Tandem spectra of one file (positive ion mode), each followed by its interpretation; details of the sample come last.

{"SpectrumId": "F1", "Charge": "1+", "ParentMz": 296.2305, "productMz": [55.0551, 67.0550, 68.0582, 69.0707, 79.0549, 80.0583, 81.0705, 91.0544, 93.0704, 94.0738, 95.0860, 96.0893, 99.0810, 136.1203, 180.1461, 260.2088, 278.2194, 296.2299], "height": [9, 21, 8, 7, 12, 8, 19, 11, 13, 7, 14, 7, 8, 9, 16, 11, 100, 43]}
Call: The ion is C18H31O3+. The selected precursor is its M+1 isotope peak. RT = 176 s

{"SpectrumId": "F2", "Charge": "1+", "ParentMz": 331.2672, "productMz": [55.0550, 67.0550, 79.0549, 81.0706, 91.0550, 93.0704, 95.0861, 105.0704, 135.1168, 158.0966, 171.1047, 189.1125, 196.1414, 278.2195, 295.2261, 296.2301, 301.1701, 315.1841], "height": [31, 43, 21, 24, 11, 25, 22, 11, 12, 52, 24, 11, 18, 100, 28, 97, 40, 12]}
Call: Tentative composition C18H36NO4+. The selected precursor is its M+1 isotope peak. RT = 182 s

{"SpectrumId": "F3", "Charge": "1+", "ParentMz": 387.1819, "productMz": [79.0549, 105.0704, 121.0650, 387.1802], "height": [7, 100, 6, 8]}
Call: [M+H]+ of C22H26O6; best candidate, uncertain: Cc1ccc(C2OC3COC(c4ccc(C)cc4)OC3C(C(O)CO)O2)cc1. Estimated probability 0.50. The spectrum may be mixed. RT = 183 s.
Possible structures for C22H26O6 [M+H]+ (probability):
- 0.50 Cc1ccc(C2OC3COC(c4ccc(C)cc4)OC3C(C(O)CO)O2)cc1
- 0.05 Cc1ccc(C2OCC(C3OC(c4ccc(C)cc4)OC3C(O)CO)O2)cc1
- 0.04 Cc1ccc(C2OCC(C(O)C(O)C3COC(c4ccc(C)cc4)O3)O2)cc1
- 0.41 not listed
Annotated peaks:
- 79.0549 = C6H7+
- 105.0704 = C8H9+
- 121.0650 = C8H9O+
- 387.1802 = C22H27O6+ (precursor)

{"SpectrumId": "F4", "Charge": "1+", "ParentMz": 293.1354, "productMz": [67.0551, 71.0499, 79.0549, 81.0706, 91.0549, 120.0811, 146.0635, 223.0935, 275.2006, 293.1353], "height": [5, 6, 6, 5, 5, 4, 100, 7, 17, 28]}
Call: Small ions: 81.0706 C6H9+, 79.0549 C6H7+, 71.0499 C4H7O+, 67.0551 C5H7+. Candidate ion formulas, none certain: C12H25N2O2S2+, score 0.49. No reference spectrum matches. RT = 189 s

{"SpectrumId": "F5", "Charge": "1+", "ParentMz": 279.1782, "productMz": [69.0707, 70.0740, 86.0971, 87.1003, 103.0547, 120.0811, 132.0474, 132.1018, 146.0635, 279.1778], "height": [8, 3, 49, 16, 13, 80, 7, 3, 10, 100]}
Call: Small ions: 103.0547 C8H7+, 86.0971 C5H12N+, 69.0707 C5H9+. Formula: undetermined. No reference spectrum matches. RT = 197 s

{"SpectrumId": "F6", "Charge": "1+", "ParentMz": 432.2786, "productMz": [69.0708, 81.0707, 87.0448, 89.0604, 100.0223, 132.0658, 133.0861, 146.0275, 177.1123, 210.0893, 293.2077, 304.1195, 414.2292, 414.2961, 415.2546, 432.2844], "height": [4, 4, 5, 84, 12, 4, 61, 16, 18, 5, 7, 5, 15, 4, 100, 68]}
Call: Small ions: 133.0861 C6H13O3+, 89.0604 C4H9O2+. Formula: undetermined. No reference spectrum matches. RT = 208 s

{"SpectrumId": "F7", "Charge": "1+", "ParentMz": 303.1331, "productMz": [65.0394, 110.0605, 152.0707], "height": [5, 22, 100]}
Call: Likely Acetaminophen, CC(=O)Nc1ccc(O)cc1 (C8H9NO2, [2M+H]+). Another ion of the same compound would help confirm this. Estimated probability 0.84. RT = 235 s.
Annotated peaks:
- 65.0394 = C5H5+
- 110.0605 = C6H8NO+ (piece *Nc1ccc(O)cc1)
- 152.0707 = C8H10NO2+ (C8H9NO2 lost)

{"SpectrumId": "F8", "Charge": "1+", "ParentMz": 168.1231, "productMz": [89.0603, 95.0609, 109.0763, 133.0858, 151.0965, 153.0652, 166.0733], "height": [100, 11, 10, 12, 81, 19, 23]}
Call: Ion C6H18NO4+, likely [M+NH4]+ of C6H14O4; structure open. This scan alone may not settle the call. Estimated probability 0.91. RT = 238 s.
Possible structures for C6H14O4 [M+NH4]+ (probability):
- 0.43 Triethylene glycol, OCCOCCOCCO
- 0.57 not listed
Annotated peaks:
- 89.0603 = C4H9O2+ (C2H9NO2 lost)
- 133.0858 = C6H13O3+ (H2O + NH3 lost)
- 151.0965 = C6H15O4+ (NH3 lost)

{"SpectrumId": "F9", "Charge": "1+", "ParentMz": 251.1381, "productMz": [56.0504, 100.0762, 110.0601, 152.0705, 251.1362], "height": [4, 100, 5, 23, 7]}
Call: Small ions: 110.0601 C6H8NO+, 100.0762 C5H10NO+. Formula: undetermined. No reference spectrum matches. RT = 245 s

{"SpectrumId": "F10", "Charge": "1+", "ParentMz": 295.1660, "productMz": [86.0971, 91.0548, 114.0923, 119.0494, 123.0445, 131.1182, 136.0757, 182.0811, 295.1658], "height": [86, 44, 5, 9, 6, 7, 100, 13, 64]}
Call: [M+H]+ of C15H22N2O4; probably Ile-Tyr, CCC(C)C(N)C(=O)NC(Cc1ccc(O)cc1)C(=O)O or a near isomer. Class: Carboxylic acids and derivatives. Estimated probability 0.73. The spectrum may be mixed. RT = 249 s.
Possible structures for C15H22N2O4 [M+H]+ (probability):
- 0.30 H-Leu-Tyr-OH, CC(C)CC(N)C(=O)NC(Cc1ccc(O)cc1)C(=O)O
- 0.06 Ile-Tyr, CCC(C)C(N)C(=O)NC(Cc1ccc(O)cc1)C(=O)O
- 0.06 H-Tyr-Leu-OH, CC(C)CC(NC(=O)C(N)Cc1ccc(O)cc1)C(=O)O
- 0.58 not listed
Annotated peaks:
- 86.0971 = C5H12N+
- 91.0548 = C7H7+
- 114.0923 = C6H12NO+ (C9H11NO3 lost)
- 119.0494 = C8H7O+ (C7H16N2O3 lost)
- 123.0445 = C7H7O2+ (C8H16N2O2 lost)
- 131.1182 = C6H15N2O+ (C9H8O3 lost)
- 136.0757 = C8H10NO+ (C7H13NO3 lost)
- 182.0811 = C9H12NO3+ (C6H11NO lost)
- 295.1658 = C15H23N2O4+ (precursor)

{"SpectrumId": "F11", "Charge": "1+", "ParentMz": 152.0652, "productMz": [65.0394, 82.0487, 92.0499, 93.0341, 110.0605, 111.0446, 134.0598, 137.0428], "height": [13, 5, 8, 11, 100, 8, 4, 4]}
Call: Tentative composition C6H7N4O+. The selected precursor is its M+1 isotope peak. The spectrum may be mixed. RT = 275 s

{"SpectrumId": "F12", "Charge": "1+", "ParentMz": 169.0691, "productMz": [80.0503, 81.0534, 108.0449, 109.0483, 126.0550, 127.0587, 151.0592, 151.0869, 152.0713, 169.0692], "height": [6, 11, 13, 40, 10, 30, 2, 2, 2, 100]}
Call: Mass differences fit C2H2O to 127.0587, C2H4O2 to 109.0483. Formula: undetermined. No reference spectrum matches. RT = 292 s

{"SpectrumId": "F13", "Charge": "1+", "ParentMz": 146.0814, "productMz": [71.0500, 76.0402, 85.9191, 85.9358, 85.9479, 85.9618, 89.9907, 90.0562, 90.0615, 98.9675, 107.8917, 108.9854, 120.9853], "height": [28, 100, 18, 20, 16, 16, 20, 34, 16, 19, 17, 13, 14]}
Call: Ion C6H12NO3+, likely [M+H]+ of C6H11NO3; structure open. Some main peaks are unassigned, so the spectrum may be mixed. RT = 298 s

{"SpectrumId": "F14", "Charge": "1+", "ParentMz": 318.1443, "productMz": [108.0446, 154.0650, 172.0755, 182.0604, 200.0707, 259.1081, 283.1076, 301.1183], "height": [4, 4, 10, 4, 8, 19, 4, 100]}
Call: [M+NH4]+ of C16H16N2O4; best candidate, uncertain: CC(=O)Nc1ccc(O)c(-c2cc(NC(C)=O)ccc2O)c1. Estimated probability 0.57. RT = 301 s.
Possible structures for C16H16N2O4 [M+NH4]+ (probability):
- 0.57 CC(=O)Nc1ccc(O)c(-c2cc(NC(C)=O)ccc2O)c1
- 0.08 CC(=O)Nc1cc(-c2ccc(O)c(NC(C)=O)c2)ccc1O
- 0.35 not listed
Annotated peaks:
- 108.0446 = C6H6NO+
- 154.0650 = C11H8N+ (C5H12N2O4 lost)
- 172.0755 = C11H10NO+ (C5H10N2O3 lost)
- 182.0604 = C12H8NO+ (C4H12N2O3 lost)
- 200.0707 = C12H10NO2+ (C4H10N2O2 lost)
- 259.1081 = C14H15N2O3+ (C2H5NO lost)
- 283.1076 = C16H15N2O3+ (H2O + NH3 lost)
- 301.1183 = C16H17N2O4+ (NH3 lost)

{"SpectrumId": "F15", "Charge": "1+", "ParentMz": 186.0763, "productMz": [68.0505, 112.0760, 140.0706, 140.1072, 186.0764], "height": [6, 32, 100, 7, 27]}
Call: Ion C8H12NO4+, likely [M+H]+ of C8H11NO4; structure open. Estimated probability 0.87. RT = 309 s.
Possible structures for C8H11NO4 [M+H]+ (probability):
- 0.09 CC(=O)CN1C(=O)CCC1C(=O)O (in silico)
- 0.05 1-(2-oxopropanoyl)pyrrolidine-2-carboxylic acid, CC(=O)C(=O)N1CCCC1C(=O)O
- 0.86 not listed
Annotated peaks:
- 68.0505 = C4H6N+ (C4H6O4 lost)
- 112.0760 = C6H10NO+ (C2H2O3 lost)
- 140.0706 = C7H10NO2+ (CH2O2 lost)
- 186.0764 = C8H12NO4+ (precursor)

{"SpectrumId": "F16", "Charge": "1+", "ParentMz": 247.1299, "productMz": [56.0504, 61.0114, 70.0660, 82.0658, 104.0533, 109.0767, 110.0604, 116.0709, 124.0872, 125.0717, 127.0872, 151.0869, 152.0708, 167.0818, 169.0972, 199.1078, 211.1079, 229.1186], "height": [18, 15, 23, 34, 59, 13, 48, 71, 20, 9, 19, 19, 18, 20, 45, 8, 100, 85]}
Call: Tentatively 2,4-diacetamido-2,4,6-trideoxy-altrose, CC(=O)NC1C(C)OC(O)C(NC(C)=O)C1O or a related isomer (C10H18N2O5, [M+H]+). Estimated probability 0.51. The spectrum may be mixed. RT = 330 s.
Possible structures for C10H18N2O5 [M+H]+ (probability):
- 0.34 2,4-diacetamido-2,4,6-trideoxy-altrose, CC(=O)NC1C(C)OC(O)C(NC(C)=O)C1O
- 0.15 CC(=O)NC1C(O)OC(C)C(O)C1NC(C)=O
- 0.08 CC(=O)NC(C(O)O)C1OC(C)C1NC(C)=O
- 0.03 CC(=O)NC1(NC(C)=O)C(O)CC(O)OC1C
- 0.40 not listed
Annotated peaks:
- 56.0504 = C3H6N+ (C7H13NO5 lost)
- 70.0660 = C4H8N+ (C6H11NO5 lost)
- 82.0658 = C5H8N+ (C5H11NO5 lost)
- 109.0767 = C6H9N2+ (C4H10O5 lost)
- 110.0604 = C6H8NO+ (C4H11NO4 lost)
- 116.0709 = C5H10NO2+ (C5H9NO3 lost)
- 125.0717 = C6H9N2O+ (C4H10O4 lost)
- 127.0872 = C6H11N2O+ (C4H8O4 lost)
- 151.0869 = C8H11N2O+ (C2H8O4 lost)
- 152.0708 = C8H10NO2+ (C2H9NO3 lost)
- 167.0818 = C8H11N2O2+ (C2H8O3 lost)
- 169.0972 = C8H13N2O2+ (C2H6O3 lost)
- 199.1078 = C9H15N2O3+ (CH4O2 lost)
- 211.1079 = C10H15N2O3+ (2 H2O lost)
- 229.1186 = C10H17N2O4+ (H2O lost)

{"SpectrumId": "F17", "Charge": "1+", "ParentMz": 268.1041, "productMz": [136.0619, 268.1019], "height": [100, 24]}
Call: Ion C10H14N5O4+, likely [M+H]+ of C10H13N5O4; structure open. Class: Purine nucleosides. Estimated probability 0.72. RT = 357 s.
Possible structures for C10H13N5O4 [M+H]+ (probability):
- 0.32 Adenosine, Nc1ncnc2c1ncn2C1OC(CO)C(O)C1O
- 0.04 2-(hydroxymethyl)-5-(2-imino-1H-purin-9-yl)oxolane-3,4-diol, N=c1nc2c(c[nH]1)ncn2C1OC(CO)C(O)C1O
- 0.64 not listed
Annotated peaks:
- 136.0619 = C5H6N5+ (C5H8O4 lost)
- 268.1019 = C10H14N5O4+ (precursor)

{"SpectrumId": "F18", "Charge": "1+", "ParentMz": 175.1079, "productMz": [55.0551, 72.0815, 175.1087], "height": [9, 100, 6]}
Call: Tentatively Gly-Val, CC(C)C(NC(=O)CN)C(=O)O or a related isomer (C7H14N2O3, [M+H]+). Class: Carboxylic acids and derivatives. Estimated probability 0.52. RT = 394 s.
Possible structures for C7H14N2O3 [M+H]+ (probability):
- 0.52 Gly-Val, CC(C)C(NC(=O)CN)C(=O)O
- 0.10 val-gly, CC(C)C(N)C(=O)NCC(=O)O
- 0.38 not listed
Annotated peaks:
- 55.0551 = C4H7+ (C3H8N2O3 lost)
- 72.0815 = C4H10N+ (C3H5NO3 lost)
- 175.1087 = C7H15N2O3+ (precursor)

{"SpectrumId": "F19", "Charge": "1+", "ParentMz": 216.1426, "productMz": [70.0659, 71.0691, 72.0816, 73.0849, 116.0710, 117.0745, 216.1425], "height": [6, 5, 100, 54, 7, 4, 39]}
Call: [M+H]+ of C10H18N2O3; probably Valylproline, CC(C)C(N)C(=O)N1CCCC1C(=O)O or a near isomer. Class: Carboxylic acids and derivatives. The selected precursor is its M+1 isotope peak. Estimated probability 0.71. RT = 402 s

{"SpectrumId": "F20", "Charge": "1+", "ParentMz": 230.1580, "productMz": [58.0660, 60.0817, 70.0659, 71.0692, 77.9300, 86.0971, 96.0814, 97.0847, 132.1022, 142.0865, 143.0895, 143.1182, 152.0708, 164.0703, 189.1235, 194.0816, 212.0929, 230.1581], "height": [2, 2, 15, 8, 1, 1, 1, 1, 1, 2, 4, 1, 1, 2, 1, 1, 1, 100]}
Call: The ion is C11H21N2O3+. Class: Carboxylic acids and derivatives. The selected precursor is its M+1 isotope peak. Estimated probability 0.97. RT = 405 s

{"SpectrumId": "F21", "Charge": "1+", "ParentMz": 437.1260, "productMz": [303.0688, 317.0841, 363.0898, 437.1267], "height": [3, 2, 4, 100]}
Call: Ion C15H26NaO13+, likely [M+Na]+ of C15H26O13; structure open. Estimated probability 0.73. RT = 408 s.
Possible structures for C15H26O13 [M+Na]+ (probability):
- 0.45 O=C(CC(O)(CC(=O)OCC(O)CO)C(=O)OCC(O)CO)OCC(O)CO
- 0.55 not listed
Annotated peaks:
- 303.0688 = C10H16NaO9+ (C5H10O4 lost)
- 317.0841 = C11H18NaO9+ (C4H8O4 lost)
- 363.0898 = C12H20NaO11+ (C3H6O2 lost)
- 437.1267 = C15H26NaO13+ (precursor)

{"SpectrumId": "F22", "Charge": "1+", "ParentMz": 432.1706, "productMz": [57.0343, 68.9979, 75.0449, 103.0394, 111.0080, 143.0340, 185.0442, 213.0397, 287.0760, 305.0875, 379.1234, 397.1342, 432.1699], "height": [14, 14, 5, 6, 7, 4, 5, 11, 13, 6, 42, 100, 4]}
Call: [M+NH4]+ of C15H26O13; best candidate, uncertain: O=C(CC(O)(CC(=O)OCC(O)CO)C(=O)OCC(O)CO)OCC(O)CO. Estimated probability 0.68. RT = 410 s.
Possible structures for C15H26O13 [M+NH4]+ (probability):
- 0.68 O=C(CC(O)(CC(=O)OCC(O)CO)C(=O)OCC(O)CO)OCC(O)CO
- 0.32 not listed
Annotated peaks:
- 57.0343 = C3H5O+
- 68.9979 = C3HO2+
- 75.0449 = C3H7O2+
- 103.0394 = C4H7O3+
- 111.0080 = C5H3O3+
- 143.0340 = C6H7O4+
- 185.0442 = C8H9O5+
- 213.0397 = C9H9O6+
- 287.0760 = C12H15O8+ (C3H15NO5 lost)
- 305.0875 = C12H17O9+ (C3H13NO4 lost)
- 379.1234 = C15H23O11+ (2 H2O + NH3 lost)
- 397.1342 = C15H25O12+ (H2O + NH3 lost)
- 432.1699 = C15H30NO13+ (precursor)

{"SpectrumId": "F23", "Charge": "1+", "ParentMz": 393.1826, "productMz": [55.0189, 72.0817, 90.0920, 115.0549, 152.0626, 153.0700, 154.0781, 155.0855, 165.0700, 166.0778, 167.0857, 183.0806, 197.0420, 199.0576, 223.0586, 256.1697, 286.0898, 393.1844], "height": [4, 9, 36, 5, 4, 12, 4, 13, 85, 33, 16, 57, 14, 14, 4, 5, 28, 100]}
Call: Small ions: 155.0855 C12H11+, 115.0549 C9H7+, 90.0920 C4H12NO+. Formula: undetermined. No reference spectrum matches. RT = 435 s

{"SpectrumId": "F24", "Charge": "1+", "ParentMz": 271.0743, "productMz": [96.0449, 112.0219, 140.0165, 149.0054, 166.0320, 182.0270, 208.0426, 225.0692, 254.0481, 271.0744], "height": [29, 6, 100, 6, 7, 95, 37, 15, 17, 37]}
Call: Likely 3-(Cystein-S-yl)paracetamol, CC(=O)Nc1ccc(O)c(SCC(N)C(=O)O)c1 (C11H14N2O4S, [M+H]+). Class: Carboxylic acids and derivatives. Estimated probability 0.75. RT = 460 s.
Possible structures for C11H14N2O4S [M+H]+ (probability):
- 0.75 3-(Cystein-S-yl)paracetamol, CC(=O)Nc1ccc(O)c(SCC(N)C(=O)O)c1
- 0.04 CC(=O)Nc1ccc(O)cc1SCC(N)C(=O)O
- 0.21 not listed
Annotated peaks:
- 96.0449 = C5H6NO+ (C6H9NO3S lost)
- 112.0219 = C5H6NS+ (C6H9NO4 lost)
- 140.0165 = C6H6NOS+ (C5H9NO3 lost)
- 149.0054 = C8H5OS+ (C3H10N2O3 lost)
- 166.0320 = C8H8NOS+ (C3H7NO3 lost)
- 182.0270 = C8H8NO2S+ (piece *Sc1cc(NC(C)=O)ccc1O)
- 208.0426 = C10H10NO2S+ (CH5NO2 lost)
- 225.0692 = C10H13N2O2S+ (CH2O2 lost)
- 254.0481 = C11H12NO4S+ (NH3 lost)
- 271.0744 = C11H15N2O4S+ (precursor)

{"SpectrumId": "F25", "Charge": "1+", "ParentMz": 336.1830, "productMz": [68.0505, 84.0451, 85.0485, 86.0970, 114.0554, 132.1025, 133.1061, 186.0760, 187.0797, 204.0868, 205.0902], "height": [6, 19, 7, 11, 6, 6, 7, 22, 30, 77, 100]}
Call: Small ions: 132.1025 C6H14NO2+, 114.0554 C5H8NO2+, 86.0970 C5H12N+, 84.0451 C4H6NO+. Candidate ion formulas, none certain: C15H30NO5S+, score 0.30. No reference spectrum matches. RT = 477 s

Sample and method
Source: Homo sapiens
Mass spectrometer: Thermo Q Exactive HF hybrid Orbitrap
Preparation in this study: Stool polar metabolite extraction at 10 mg/mL; HILIC (SeQuant ZIC-pHILIC) LC-MS/MS on Thermo Q Exactive HF with data-dependent acquisition.
Material: feces
Time: infancy
Clinical group: not peanut allergic (tolerant)
Sample: chromatography: HILIC; SeQuant ZIC-pHILIC (150 x 2.1 mm,5um); allergic infant: Tolerant infant
Project: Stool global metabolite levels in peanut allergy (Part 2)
